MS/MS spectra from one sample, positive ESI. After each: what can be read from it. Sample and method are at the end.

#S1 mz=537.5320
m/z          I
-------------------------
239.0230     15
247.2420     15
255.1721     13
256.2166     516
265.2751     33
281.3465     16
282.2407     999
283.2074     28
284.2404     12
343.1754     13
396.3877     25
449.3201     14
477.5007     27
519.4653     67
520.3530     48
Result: Tentative composition C34H69N2O2+. This scan alone may not settle the call. Observed at 24.7 min.

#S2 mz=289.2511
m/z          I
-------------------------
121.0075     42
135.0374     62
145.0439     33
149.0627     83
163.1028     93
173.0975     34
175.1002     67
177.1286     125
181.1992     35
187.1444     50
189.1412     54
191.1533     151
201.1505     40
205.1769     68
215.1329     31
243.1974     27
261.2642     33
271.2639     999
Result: The ion is C20H33O+. This scan alone may not settle the call. Much of the strong signal is not assigned to this ion. Observed at 24.1 min.

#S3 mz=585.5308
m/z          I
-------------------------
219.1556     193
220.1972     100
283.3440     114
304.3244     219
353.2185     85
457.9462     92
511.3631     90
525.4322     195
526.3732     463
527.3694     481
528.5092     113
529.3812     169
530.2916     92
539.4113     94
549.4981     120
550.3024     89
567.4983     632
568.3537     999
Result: Tentative composition C36H70N2NaO2+. Another ion of the same compound would help confirm this. Much of the strong signal is not assigned to this ion. Observed at 24.3 min.

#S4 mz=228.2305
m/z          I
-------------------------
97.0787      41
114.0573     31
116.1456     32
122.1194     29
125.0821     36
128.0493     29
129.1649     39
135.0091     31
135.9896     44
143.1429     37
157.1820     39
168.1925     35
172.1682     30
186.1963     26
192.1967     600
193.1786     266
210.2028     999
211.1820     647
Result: Tentative composition C14H30NO+. This scan alone may not settle the call. Much of the strong signal is not assigned to this ion. Observed at 24.8 min.

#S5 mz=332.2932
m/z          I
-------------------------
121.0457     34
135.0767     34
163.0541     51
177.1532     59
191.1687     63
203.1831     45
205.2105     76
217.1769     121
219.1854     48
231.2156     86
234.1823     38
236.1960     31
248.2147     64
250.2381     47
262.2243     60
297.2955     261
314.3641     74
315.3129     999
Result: The ion is C22H38NO+. This scan alone may not settle the call. Much of the strong signal is not assigned to this ion. Observed at 25.2 min.

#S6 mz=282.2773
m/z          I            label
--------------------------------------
95.0852      72           C7H11+
97.1008      122          C7H13+
100.0753     51           C5H10NO+
109.1009     63           C8H13+
111.0802     48           C7H11O+
111.1165     97           C8H15+
114.0911     97           C6H12NO+
121.1011     66           C9H13+
125.0960     46           C8H13O+
128.1069     79           C7H14NO+
135.1167     100          C10H15+
142.1226     64           C8H16NO+
149.1324     104          C11H17+
156.1382     48           C9H18NO+
163.1481     67
247.2418     348          C18H31+ (H2O + NH3 lost)
265.2524     311          C18H33O+ (NH3 lost)
282.2787     999          C18H36NO+ precursor
Result: Tentatively the lipid FA 18:1 amide (C18H35NO, [M+H]+). (p = 0.61). Observed at 24.6 min.

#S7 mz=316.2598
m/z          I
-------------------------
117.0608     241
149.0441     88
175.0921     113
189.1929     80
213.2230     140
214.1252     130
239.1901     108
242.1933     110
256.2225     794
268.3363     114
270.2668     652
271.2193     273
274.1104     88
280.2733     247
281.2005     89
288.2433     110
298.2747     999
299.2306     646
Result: The ion is C19H35NNaO+. Another ion of the same compound would help confirm this. Much of the strong signal is not assigned to this ion. Observed at 24.1 min.

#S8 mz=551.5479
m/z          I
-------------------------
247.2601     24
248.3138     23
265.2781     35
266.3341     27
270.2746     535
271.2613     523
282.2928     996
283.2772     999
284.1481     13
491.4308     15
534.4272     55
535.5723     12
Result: The ion is C35H71N2O2+. This scan alone may not settle the call. Observed at 25.0 min.

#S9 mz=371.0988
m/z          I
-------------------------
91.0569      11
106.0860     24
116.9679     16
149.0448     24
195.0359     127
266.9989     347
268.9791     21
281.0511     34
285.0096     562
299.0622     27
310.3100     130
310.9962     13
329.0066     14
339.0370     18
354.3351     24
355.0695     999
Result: Reads as siloxane background ion. (p = 0.95). Observed at 25.4 min.

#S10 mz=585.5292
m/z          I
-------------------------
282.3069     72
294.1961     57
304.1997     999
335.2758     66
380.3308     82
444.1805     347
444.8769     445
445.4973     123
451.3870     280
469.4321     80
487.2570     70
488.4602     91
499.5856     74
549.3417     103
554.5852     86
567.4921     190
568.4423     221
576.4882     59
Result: The ion is C36H70N2NaO2+. Another ion of the same compound would help confirm this. Much of the strong signal is not assigned to this ion. Observed at 25.3 min.

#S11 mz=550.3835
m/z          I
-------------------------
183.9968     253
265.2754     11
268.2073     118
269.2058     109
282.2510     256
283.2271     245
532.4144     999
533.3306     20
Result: Tentative composition C28H57NO7P+. This scan alone may not settle the call. Much of the strong signal is not assigned to this ion. Observed at 24.2 min.

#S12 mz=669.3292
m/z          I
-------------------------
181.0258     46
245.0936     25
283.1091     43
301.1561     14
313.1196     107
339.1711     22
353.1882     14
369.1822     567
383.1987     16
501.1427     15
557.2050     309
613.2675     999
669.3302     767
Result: Mass differences fit C4H8 to 613.2675. Ranked ion formulas (unconfirmed): C41H46N2NaO5+, score 0.15. Observed at 25.2 min.

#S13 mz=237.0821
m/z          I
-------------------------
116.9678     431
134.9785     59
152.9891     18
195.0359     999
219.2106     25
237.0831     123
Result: Probably not a sample metabolite as such: calcium adduct ion, CaC8H21O3S+. (p = 0.93). Observed at 24.1 min.

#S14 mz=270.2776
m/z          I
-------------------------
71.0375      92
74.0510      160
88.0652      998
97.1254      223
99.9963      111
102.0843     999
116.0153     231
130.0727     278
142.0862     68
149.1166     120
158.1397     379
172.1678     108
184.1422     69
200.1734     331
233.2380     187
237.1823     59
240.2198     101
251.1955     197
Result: Unassigned. Observed at 25.2 min.

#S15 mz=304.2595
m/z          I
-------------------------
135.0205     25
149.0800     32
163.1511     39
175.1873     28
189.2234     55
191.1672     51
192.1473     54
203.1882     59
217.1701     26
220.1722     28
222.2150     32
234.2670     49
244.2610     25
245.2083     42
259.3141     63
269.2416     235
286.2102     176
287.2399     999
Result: The ion is C18H35NNaO+. Another ion of the same compound would help confirm this. Much of the strong signal is not assigned to this ion. Observed at 24.1 min.

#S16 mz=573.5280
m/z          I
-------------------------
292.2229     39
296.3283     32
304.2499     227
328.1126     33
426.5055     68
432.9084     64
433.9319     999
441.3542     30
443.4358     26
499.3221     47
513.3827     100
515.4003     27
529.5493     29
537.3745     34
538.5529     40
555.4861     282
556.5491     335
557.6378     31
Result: Tentative composition C35H70N2NaO2+. Another ion of the same compound would help confirm this. Much of the strong signal is not assigned to this ion. Observed at 25.2 min.

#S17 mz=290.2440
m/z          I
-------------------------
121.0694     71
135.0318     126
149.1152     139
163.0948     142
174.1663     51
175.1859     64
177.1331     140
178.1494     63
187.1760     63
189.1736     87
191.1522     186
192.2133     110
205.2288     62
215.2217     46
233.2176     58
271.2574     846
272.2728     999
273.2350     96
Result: Tentative composition C17H33NNaO+. Another ion of the same compound would help confirm this. Much of the strong signal is not assigned to this ion. Observed at 24.1 min.

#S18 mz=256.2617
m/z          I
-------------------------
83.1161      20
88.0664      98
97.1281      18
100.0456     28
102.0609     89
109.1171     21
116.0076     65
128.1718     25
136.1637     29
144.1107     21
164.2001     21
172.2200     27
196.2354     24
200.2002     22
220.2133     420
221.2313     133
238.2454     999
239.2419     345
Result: Tentative composition C16H34NO+. This scan alone may not settle the call. Much of the strong signal is not assigned to this ion. Observed at 24.9 min.

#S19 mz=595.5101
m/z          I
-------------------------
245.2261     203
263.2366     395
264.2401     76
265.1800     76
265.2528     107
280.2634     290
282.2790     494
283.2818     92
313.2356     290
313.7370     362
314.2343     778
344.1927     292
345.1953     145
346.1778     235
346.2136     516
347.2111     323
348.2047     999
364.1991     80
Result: Unknown. Observed at 25.0 min.

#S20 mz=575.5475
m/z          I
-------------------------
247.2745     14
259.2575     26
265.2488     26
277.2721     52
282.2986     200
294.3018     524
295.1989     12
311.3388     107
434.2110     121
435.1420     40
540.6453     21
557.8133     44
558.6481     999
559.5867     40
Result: The ion is C37H71N2O2+. This scan alone may not settle the call. Much of the strong signal is not assigned to this ion. Observed at 24.4 min.

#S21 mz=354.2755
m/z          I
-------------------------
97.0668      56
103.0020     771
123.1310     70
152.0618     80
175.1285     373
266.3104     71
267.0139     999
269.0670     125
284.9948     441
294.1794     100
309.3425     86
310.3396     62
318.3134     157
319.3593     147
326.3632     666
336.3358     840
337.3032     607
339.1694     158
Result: Tentative composition C22H37NNaO+. Another ion of the same compound would help confirm this. Observed at 25.3 min.

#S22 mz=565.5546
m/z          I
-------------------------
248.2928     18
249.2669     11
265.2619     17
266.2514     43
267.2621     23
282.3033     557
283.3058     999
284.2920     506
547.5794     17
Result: Tentative composition C36H71N2O2+. What was isolated is the M+2 isotope of that ion. Observed at 24.3 min.

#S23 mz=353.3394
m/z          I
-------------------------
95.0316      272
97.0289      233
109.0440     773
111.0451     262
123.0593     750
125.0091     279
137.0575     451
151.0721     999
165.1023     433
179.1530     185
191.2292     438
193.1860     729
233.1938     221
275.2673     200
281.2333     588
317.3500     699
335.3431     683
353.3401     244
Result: The ion is C23H45O2+. This scan alone may not settle the call. Much of the strong signal is not assigned to this ion. Observed at 24.2 min.

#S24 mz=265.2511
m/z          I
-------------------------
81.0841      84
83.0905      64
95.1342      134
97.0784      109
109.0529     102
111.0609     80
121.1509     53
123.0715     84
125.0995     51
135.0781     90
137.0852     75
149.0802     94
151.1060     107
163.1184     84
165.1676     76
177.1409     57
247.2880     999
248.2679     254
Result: The ion is C18H33O+. This scan alone may not settle the call. Much of the strong signal is not assigned to this ion. Observed at 25.3 min.

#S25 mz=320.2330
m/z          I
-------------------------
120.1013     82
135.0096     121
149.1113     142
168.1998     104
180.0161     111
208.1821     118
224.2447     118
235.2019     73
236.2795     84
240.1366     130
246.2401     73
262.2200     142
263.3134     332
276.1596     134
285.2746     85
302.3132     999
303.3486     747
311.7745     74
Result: By mass alone: 120.1013 C5H14NO2+. Observed at 24.8 min.

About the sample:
Organism: Homo sapiens
Acquired on: LTQ Orbitrap Velos
Material: Calu-3 2B4 cells
Treatment: MERS-CoV delta4b mutant infection
Time: 3 hours
Method: lipidomics, positive mode
Dataset: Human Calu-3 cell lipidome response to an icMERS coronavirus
